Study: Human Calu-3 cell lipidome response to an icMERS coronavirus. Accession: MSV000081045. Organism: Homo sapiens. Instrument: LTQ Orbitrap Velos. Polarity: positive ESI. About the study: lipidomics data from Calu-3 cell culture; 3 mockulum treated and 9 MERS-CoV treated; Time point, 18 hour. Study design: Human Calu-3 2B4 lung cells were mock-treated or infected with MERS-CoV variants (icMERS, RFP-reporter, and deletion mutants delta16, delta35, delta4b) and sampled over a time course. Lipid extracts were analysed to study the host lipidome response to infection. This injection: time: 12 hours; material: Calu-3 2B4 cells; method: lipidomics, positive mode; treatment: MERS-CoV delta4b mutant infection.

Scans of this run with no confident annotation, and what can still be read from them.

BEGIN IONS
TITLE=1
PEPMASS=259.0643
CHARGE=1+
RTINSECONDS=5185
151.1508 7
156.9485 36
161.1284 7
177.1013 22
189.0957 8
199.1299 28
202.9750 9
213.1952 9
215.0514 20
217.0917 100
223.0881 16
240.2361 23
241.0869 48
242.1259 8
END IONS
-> Neutral losses: HCl to 223.0881.

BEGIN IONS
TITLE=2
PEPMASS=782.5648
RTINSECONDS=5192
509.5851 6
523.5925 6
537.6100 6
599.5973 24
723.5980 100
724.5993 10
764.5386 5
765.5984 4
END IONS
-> Ion formula C42H82NNaO8P+; adduct and structure open. A better scan would help confirm this.

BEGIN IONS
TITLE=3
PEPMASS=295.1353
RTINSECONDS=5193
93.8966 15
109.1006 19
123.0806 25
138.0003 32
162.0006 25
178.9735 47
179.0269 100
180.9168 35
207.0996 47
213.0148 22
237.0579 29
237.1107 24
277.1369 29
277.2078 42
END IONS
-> Low-mass fragments fit 123.0806 C8H11O+, 109.1006 C8H13+.

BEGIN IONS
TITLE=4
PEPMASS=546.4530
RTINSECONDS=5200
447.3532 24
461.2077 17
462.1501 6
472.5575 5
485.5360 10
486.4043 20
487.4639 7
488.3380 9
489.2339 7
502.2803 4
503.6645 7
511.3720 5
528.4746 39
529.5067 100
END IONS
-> Ion formula probably C34H60NO4+. A better scan would help confirm this.

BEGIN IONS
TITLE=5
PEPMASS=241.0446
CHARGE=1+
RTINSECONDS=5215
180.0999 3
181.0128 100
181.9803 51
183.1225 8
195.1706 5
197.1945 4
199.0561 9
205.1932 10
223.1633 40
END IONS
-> Reads as inorganic or metal-containing ion. A better scan would help confirm this. Confidence 0.74.

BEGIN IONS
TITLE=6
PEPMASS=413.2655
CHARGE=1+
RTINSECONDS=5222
281.2231 6
301.1770 100 C17H26NaO3+ loss of C7H12O
325.2501 7 C21H34NaO+ loss of C3H4O3
328.1779 4
329.1742 5
331.2124 8
353.3307 16
354.1595 5
355.2011 9
371.2871 6
377.3786 4
394.4543 12
395.3697 33
396.3288 6
END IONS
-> Ion formula probably C24H38NaO4+. Class: Phenol esters. Confidence 0.66.

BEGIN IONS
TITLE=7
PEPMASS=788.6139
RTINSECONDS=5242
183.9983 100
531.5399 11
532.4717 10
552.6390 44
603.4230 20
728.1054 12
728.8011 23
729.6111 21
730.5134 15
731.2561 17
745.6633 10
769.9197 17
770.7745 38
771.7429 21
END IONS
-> Ion formula probably C44H87NO8P+.

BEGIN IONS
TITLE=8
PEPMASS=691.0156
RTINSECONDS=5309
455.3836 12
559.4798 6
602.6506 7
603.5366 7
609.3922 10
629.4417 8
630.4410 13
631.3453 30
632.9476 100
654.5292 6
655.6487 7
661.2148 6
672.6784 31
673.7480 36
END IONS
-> Reads as inorganic or metal-containing ion. A better scan would help confirm this. Confidence 0.78.

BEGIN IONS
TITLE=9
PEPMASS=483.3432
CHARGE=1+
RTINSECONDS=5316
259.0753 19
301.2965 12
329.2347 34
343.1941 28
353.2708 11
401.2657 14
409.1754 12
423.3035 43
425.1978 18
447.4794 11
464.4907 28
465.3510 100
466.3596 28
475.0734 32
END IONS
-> Ion formula probably C29H48NaO4+. This ion alone may not settle the call.

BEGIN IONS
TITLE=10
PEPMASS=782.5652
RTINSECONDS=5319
509.5541 4
523.4665 6
537.5089 4
599.5526 23 C37H76O3P+ loss of C5H6NNaO5
722.6960 3
723.5572 100
724.6533 5
764.9429 5
END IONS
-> [M+Na]+ of PC 34:1, C42H82NO8P. A better scan would help confirm this. Confidence 0.90.

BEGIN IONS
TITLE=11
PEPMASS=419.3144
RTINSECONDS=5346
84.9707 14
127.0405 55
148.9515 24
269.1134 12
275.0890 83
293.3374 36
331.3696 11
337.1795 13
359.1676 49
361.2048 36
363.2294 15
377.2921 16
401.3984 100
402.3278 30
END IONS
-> Ion formula probably C26H43O4+. Some main peaks are unassigned, so the spectrum may be mixed.
